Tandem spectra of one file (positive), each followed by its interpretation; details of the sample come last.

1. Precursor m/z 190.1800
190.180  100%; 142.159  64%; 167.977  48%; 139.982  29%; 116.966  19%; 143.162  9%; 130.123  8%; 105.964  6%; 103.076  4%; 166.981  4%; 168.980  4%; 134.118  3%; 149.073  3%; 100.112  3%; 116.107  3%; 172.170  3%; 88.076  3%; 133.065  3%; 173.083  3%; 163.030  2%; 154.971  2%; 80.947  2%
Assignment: C10H24NO2+; most likely C10H23NO2 as [M+H]+. No structure assigned. Retention time: 2.0 min.

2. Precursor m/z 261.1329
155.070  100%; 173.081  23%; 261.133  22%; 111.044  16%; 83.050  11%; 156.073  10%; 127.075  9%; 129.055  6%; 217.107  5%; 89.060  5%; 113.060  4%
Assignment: Probably not a sample metabolite as such: magnesium adduct ion, MgC12H19N3O2+. Estimated probability 0.65. Retention time: 2.1 min.

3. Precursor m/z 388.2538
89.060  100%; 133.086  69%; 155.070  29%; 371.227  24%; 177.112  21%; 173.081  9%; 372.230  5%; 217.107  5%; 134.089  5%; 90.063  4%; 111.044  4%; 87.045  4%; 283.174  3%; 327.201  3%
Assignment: Tentatively Octaethylene glycol, OCCOCCOCCOCCOCCOCCOCCOCCO (C16H34O9, [M+NH4]+). Class: Organooxygen compounds. Estimated probability 0.54. Retention time: 2.1 min.
Structure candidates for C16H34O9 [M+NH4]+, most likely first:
Octaethylene glycol, OCCOCCOCCOCCOCCOCCOCCOCCO, p=0.54
none of these, p=0.46
Assigned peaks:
87.045 C4H7O2+
89.060 C4H9O2+
111.044 C6H7O2+
177.112 C8H17O4+
371.227 C16H35O9+ (loss of NH3)

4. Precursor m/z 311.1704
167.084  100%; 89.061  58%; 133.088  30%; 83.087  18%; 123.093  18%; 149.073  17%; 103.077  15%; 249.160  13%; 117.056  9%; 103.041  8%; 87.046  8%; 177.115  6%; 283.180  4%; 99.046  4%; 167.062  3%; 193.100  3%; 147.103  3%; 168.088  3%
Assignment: The ion is C13H27O8+. This scan alone may not settle the call. Some main peaks are unassigned, so the spectrum may be mixed. Retention time: 2.1 min.

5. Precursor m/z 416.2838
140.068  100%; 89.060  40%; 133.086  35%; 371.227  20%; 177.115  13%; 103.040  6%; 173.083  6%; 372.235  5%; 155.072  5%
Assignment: C18H42NO9+; most likely C18H38O9 as [M+NH4]+. No structure assigned. Class: Organooxygen compounds. This scan alone may not settle the call. Estimated probability 0.76. Retention time: 2.1 min.
Structure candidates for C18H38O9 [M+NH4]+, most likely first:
3,6,9,12,15,18,21,24-octaoxahexacosan-1-ol, CCOCCOCCOCCOCCOCCOCCOCCOCCO, p=0.30
none of these, p=0.70
Assigned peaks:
89.060 C4H9O2+
177.115 C11H15NO+•
371.227 C16H35O9+ (loss of C2H7N)

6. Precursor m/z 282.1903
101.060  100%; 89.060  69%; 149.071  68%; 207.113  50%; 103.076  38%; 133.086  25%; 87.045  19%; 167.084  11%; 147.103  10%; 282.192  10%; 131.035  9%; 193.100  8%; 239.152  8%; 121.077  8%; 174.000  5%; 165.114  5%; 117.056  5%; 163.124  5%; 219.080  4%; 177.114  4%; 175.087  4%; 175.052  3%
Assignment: Low-mass fragments fit 89.060 C4H9O2+. Commonly read as 89.060 (polyethylene glycol unit), though other structures fit. No formula scored well. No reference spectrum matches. Retention time: 2.1 min.

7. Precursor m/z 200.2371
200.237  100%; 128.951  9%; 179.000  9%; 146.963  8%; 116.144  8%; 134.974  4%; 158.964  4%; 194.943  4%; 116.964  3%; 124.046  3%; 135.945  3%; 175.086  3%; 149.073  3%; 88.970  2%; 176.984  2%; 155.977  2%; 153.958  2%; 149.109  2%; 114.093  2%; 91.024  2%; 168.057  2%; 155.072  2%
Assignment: Best ion formula, uncertain: C13H30N+. Retention time: 2.1 min.

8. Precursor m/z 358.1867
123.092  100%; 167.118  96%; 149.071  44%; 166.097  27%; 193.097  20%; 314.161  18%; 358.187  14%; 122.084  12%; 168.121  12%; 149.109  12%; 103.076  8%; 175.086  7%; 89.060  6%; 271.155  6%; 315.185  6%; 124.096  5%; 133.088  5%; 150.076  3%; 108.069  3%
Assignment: C18H24N5O3+; most likely C18H23N5O3 as [M+H]+. No structure assigned. Estimated probability 0.87. Retention time: 2.1 min.
Assigned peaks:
103.076 C5H11O2+
122.084 C7H10N2+•
123.092 C7H11N2+
149.071 C8H9N2O+
166.097 C8H12N3O+ (loss of C10H12N2O2)
167.118 C9H15N2O+ (loss of C9H9N3O2)
175.086 C10H11N2O+ (loss of C8H13N3O2)
193.097 C10H13N2O2+ (loss of C8H11N3O)
271.155 C15H19N4O+ (loss of C3H5NO2)
314.161 C16H20N5O2+ (loss of C2H4O)
358.187 C18H24N5O3+ (precursor)

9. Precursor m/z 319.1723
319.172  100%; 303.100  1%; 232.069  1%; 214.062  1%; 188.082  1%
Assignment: Best ion formula, uncertain: C13H28NaO7+. Another ion of the same compound would help confirm this. Retention time: 2.1 min.

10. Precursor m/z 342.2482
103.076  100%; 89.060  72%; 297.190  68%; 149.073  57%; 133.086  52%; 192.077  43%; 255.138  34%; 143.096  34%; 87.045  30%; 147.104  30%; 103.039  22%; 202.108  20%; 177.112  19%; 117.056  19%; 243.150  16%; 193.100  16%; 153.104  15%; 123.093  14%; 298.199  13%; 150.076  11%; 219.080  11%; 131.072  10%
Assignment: Best ion formula, uncertain: C15H36NO7+. This scan alone may not settle the call. Estimated probability 0.78. Retention time: 2.1 min.
Assigned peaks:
87.045 C4H7O2+
89.060 C4H9O2+
103.039 C4H7O3+
103.076 C5H11O2+
177.112 C8H17O4+ (loss of C7H19NO3)
297.190 C13H29O7+ (loss of C2H7N)

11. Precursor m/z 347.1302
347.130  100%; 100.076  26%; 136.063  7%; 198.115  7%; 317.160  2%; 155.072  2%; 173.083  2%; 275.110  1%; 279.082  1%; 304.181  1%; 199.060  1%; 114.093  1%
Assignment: Best ion formula, uncertain: C13H24NaO9+. Another ion of the same compound would help confirm this. Retention time: 2.2 min.

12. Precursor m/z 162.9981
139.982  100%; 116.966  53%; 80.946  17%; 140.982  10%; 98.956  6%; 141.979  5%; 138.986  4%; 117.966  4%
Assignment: Likely inorganic or metal-containing ion. Estimated probability 0.80. Retention time: 2.2 min.

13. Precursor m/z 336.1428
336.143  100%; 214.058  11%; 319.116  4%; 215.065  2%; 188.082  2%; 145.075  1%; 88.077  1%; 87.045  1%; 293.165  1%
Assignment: C16H19N5NaO2+; most likely C16H19N5O2 as [M+Na]+. No structure assigned. Estimated probability 0.82. Retention time: 2.2 min.
Assigned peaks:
87.045 C4H7O2+
88.077 C4H10NO+
145.075 C9H9N2+ (loss of C7H10N3NaO2)
188.082 C10H10N3O+ (loss of C6H9N2NaO)
214.058 C9H9N3NaO2+ (loss of C7H10N2)
319.116 C16H16N4NaO2+ (loss of NH3)
336.143 C16H19N5NaO2+ (precursor)

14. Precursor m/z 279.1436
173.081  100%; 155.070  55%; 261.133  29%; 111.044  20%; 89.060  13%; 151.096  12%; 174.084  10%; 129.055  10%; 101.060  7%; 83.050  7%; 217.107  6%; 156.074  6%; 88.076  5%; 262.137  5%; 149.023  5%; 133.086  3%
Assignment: Tentatively O=C(CCCCC(=O)OCCOCCO)OCCO or a related isomer (C12H22O7, [M+H]+). Class: Fatty Acyls. Estimated probability 0.52. Retention time: 2.2 min.
Structure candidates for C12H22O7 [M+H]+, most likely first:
O=C(CCCCC(=O)OCCOCCO)OCCO, p=0.27
6-[2-[2-(2-hydroxyethoxy)ethoxy]ethoxy]-6-oxohexanoic acid, O=C(O)CCCCC(=O)OCCOCCOCCO, p=0.03
none of these, p=0.70
Assigned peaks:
83.050 C5H7O+ (loss of C7H16O6)
89.060 C4H9O2+ (loss of C8H14O5)
101.060 C5H9O2+ (loss of C7H14O5)
111.044 C6H7O2+ (loss of C6H16O5)
129.055 C6H9O3+ (loss of C6H14O4)
149.023 C8H5O3+ (loss of C4H18O4)
151.096 C6H15O4+ (loss of C6H8O3)
217.107 C10H17O5+ (loss of C2H6O2)
261.133 C12H21O6+ (loss of H2O)

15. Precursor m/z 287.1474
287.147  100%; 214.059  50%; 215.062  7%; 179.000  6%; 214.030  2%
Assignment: Best ion formula, uncertain: C13H20N4NaO2+. Another ion of the same compound would help confirm this. Estimated probability 0.77. Retention time: 2.2 min.
Assigned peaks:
214.059 C9H9N3NaO2+ (loss of C4H11N)
287.147 C13H20N4NaO2+ (precursor)

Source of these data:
Source: Homo sapiens
Acquired on: Q Exactive
Preparation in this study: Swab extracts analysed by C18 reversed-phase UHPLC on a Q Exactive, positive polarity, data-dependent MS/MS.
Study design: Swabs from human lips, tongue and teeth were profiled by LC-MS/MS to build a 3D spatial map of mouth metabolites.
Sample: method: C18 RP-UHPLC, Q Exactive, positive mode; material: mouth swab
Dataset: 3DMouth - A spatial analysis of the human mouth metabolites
